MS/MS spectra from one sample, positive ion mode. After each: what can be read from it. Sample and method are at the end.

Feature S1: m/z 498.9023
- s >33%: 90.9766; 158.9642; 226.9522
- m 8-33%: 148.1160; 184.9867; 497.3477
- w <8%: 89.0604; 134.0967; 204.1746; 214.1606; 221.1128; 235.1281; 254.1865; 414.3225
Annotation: Reads as salt cluster ion (C7H3O10F6Na6+). (p = 0.96). Retention 24.0 min.

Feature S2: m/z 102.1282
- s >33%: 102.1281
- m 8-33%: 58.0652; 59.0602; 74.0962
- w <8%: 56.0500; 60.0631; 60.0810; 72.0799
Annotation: Ion formula C6H16N+; adduct and structure open. (p = 1.00). Retention 24.0 min.
Assigned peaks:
102.1281 precursor
74.0962 C4H12N+ (C2H4 lost)
72.0799 C4H10N+ (C2H6 lost)
60.0810 C3H10N+ (C3H6 lost)
58.0652 C3H8N+ (C3H8 lost)

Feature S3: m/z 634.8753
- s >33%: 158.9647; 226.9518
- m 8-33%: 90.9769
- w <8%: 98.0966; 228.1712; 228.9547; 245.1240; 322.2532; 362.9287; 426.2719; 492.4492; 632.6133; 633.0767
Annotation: Reads as inorganic or metal-containing ion. (p = 0.80). Retention 24.0 min.

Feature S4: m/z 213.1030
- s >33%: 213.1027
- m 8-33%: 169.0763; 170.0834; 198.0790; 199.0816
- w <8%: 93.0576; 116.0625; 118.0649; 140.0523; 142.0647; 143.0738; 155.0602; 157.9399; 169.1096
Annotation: Likely Harmine, COc1ccc2c(c1)[nH]c1c(C)nccc12 (C13H12N2O, [M+H]+). (p = 0.83). Retention 24.1 min.
Assigned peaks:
213.1027 precursor
198.0790 C12H10N2O+•
170.0834 C11H10N2+•
169.0763 C11H9N2+ (C2H4O lost)
155.0602 C10H7N2+ (C3H6O lost)
143.0738 C10H9N+•
142.0647 C10H8N+ (C3H5NO lost)
118.0649 C8H8N+ (C5H5NO lost)
116.0625 C9H8+•
Candidates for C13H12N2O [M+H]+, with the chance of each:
Harmine, COc1ccc2c(c1)[nH]c1c(C)nccc12, p=0.83
not listed, p=0.17

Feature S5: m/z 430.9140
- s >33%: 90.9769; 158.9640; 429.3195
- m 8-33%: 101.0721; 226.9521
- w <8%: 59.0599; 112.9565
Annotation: Reads as salt cluster ion (C6H6O12Na7+). (p = 0.84). Retention 24.1 min.

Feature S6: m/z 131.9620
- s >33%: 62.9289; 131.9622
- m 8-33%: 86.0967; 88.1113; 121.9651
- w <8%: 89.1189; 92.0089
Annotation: Reads as inorganic or metal-containing ion. This scan alone may not settle the call. (p = 0.78). Retention 24.0 min.

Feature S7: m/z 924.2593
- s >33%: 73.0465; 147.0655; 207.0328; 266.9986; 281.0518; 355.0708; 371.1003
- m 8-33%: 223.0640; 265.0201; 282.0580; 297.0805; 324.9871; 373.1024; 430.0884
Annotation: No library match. No confident formula. Fragments with one fitting formula: 147.0655 C6H11O4+. Retention 24.1 min.

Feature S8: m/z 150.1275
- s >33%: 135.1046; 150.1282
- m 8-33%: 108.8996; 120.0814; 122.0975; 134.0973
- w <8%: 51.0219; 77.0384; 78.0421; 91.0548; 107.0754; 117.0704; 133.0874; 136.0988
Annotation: Ion formula C10H16N+; adduct and structure open. This scan alone may not settle the call. (p = 0.98). Retention 24.0 min.
Assigned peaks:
150.1282 precursor
135.1046 C9H13N+•
134.0973 C9H12N+ (CH4 lost)
122.0975 C8H12N+ (C2H4 lost)
120.0814 C8H10N+ (C2H6 lost)
91.0548 C7H7+ (C3H9N lost)
77.0384 C6H5+ (C4H11N lost)

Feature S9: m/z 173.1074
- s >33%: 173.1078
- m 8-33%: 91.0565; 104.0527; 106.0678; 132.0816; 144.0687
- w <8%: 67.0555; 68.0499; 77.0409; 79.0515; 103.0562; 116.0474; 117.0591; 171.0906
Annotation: Ion formula C11H13N2+; adduct and structure open. Retention 24.0 min.

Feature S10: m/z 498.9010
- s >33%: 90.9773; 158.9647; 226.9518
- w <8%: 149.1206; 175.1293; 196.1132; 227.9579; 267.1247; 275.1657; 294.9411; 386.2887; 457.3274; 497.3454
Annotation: Reads as salt cluster ion (C7H3O10F6Na6+). (p = 0.96). Retention 24.1 min.

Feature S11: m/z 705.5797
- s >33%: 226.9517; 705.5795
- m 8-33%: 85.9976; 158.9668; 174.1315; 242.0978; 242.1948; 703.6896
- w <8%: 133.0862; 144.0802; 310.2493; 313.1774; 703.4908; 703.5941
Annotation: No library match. No confident formula. Fragments with one fitting formula: 133.0862 C6H13O3+. Retention 23.9 min.

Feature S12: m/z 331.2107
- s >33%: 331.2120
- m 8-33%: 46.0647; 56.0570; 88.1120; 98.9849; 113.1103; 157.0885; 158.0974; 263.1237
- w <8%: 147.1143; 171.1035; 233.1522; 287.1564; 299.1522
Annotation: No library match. No confident formula. Fragments with one fitting formula: 88.1120 C5H14N+, 46.0647 C2H8N+. Retention 24.1 min.

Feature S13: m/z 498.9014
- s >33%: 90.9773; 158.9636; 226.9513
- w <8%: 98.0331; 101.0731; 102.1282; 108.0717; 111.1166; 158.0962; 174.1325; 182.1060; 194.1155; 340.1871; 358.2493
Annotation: Reads as salt cluster ion (C7H3O10F6Na6+). (p = 0.96). Retention 24.0 min.

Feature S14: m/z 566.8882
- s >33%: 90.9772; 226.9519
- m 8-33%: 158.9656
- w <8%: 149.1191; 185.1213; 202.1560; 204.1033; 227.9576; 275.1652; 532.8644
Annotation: Reads as inorganic or metal-containing ion. (p = 0.80). Retention 24.1 min.

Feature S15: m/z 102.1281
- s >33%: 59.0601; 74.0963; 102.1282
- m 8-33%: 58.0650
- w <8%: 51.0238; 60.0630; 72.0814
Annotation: Likely Triethylamine, CCN(CC)CC (C6H15N, [M+H]+). (p = 0.72). Retention 24.0 min.
Assigned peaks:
102.1282 precursor
74.0963 C4H12N+ (C2H4 lost)
72.0814 C4H10N+ (C2H6 lost)
58.0650 C3H8N+ (C3H8 lost)
Candidates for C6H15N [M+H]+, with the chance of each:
Triethylamine, CCN(CC)CC, p=0.72
not listed, p=0.28

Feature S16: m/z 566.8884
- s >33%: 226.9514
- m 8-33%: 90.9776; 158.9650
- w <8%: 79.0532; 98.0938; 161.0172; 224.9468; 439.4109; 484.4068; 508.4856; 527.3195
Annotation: Reads as inorganic or metal-containing ion. This scan alone may not settle the call. (p = 0.78). Retention 24.1 min.

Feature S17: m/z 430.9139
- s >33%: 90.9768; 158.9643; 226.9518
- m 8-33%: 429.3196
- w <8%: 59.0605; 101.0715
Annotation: Reads as salt cluster ion (C6H6O12Na7+). (p = 0.84). Retention 24.1 min.

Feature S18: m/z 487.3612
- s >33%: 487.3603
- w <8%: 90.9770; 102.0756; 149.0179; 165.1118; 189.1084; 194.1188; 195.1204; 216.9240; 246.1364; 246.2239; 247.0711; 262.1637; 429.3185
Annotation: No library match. No confident formula. Retention 24.0 min.

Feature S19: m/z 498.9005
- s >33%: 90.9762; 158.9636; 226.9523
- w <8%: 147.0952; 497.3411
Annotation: Reads as salt cluster ion (C7H3O10F6Na6+). (p = 0.96). Retention 24.0 min.

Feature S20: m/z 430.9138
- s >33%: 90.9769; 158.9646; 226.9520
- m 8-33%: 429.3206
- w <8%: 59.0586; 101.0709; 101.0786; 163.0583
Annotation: Reads as salt cluster ion (C6H6O12Na7+). (p = 0.84). Retention 24.1 min.

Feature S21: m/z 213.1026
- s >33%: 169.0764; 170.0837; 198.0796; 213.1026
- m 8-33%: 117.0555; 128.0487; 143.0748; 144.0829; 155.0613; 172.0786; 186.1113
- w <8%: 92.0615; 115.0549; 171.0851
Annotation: Likely Harmine, COc1ccc2c(c1)[nH]c1c(C)nccc12 (C13H12N2O, [M+H]+). Likely class: Harmala alkaloids. (p = 0.85). Retention 24.1 min.
Assigned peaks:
213.1026 precursor
198.0796 C12H10N2O+•
170.0837 C11H10N2+•
169.0764 C11H9N2+ (C2H4O lost)
155.0613 C10H7N2+ (C3H6O lost)
128.0487 C9H6N+ (C4H7NO lost)
115.0549 C9H7+ (C4H6N2O lost)
Candidates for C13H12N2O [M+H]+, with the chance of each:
Harmine, COc1ccc2c(c1)[nH]c1c(C)nccc12, p=0.85
not listed, p=0.15

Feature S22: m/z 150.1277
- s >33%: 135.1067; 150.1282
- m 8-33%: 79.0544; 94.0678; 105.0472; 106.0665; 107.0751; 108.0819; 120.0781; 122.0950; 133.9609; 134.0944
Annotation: Ion formula C10H16N+; adduct and structure open. This scan alone may not settle the call. Retention 23.9 min.

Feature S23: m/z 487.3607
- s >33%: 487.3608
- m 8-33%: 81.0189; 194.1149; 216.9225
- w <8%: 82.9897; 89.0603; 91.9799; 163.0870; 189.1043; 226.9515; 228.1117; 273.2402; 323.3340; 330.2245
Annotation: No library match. No confident formula. Fragments with one fitting formula: 89.0603 C4H9O2+. Retention 24.1 min.

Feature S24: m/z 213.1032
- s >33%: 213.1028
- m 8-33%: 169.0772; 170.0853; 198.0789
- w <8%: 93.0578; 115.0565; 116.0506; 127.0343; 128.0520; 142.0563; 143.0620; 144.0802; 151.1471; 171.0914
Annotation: C13H13N2O+; most likely C13H12N2O as [M+H]+. No structure assigned. This scan alone may not settle the call. (p = 0.78). Retention 24.1 min.
Assigned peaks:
213.1028 precursor
198.0789 C12H10N2O+•
169.0772 C11H9N2+ (C2H4O lost)
144.0802 C10H10N+ (C3H3NO lost)
93.0578 C6H7N+•
Candidates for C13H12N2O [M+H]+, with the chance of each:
Harmine, COc1ccc2c(c1)[nH]c1c(C)nccc12, p=0.35
6-Methoxyharman, COc1ccc2[nH]c3c(C)nccc3c2c1, p=0.08
7-methoxy-1-methyl-2H-pyrido[3,4-b]indole, COc1ccc2c3cc[nH]c(C)c-3nc2c1, p=0.05
not listed, p=0.52

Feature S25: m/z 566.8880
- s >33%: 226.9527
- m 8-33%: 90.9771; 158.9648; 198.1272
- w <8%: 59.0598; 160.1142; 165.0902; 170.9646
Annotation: Reads as inorganic or metal-containing ion. (p = 0.80). Retention 24.1 min.

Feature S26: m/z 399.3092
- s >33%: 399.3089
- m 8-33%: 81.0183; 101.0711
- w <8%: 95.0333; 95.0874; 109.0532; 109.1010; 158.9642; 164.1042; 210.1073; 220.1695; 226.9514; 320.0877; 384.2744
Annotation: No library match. No confident formula. Fragments with one fitting formula: 109.1010 C8H13+, 101.0711 C4H9N2O+. Retention 24.1 min.

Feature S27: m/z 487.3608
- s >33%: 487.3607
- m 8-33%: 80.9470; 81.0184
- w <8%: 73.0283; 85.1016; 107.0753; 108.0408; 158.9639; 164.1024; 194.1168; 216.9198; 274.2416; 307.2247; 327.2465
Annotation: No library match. No confident formula. Fragments with one fitting formula: 85.1016 C6H13+, 73.0283 C3H5O2+. Retention 24.1 min.

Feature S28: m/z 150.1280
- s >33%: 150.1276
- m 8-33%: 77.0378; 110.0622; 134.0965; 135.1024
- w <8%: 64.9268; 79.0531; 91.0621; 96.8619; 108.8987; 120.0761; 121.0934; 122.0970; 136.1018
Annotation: Ion formula C10H16N+; adduct and structure open. Retention 24.0 min.

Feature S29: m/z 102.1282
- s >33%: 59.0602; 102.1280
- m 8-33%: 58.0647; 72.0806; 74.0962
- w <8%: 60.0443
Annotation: Ion formula C6H16N+; adduct and structure open. Likely class: Organonitrogen compounds. (p = 1.00). Retention 24.0 min.
Assigned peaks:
102.1280 precursor
74.0962 C4H12N+ (C2H4 lost)
72.0806 C4H10N+ (C2H6 lost)
58.0647 C3H8N+ (C3H8 lost)

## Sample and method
Organism or sample type: Pseudomonas aeruginosa
Mass spectrometer: timsTOF Pro
Preparation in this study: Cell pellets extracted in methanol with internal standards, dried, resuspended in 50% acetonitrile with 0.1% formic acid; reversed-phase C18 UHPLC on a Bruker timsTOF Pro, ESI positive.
Time: grown to OD600 about 2
Extract: methanol
Medium: LB medium
Material: bacterial cell pellet
Method: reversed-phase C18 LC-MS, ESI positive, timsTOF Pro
Strain: isolate CH4528
Project: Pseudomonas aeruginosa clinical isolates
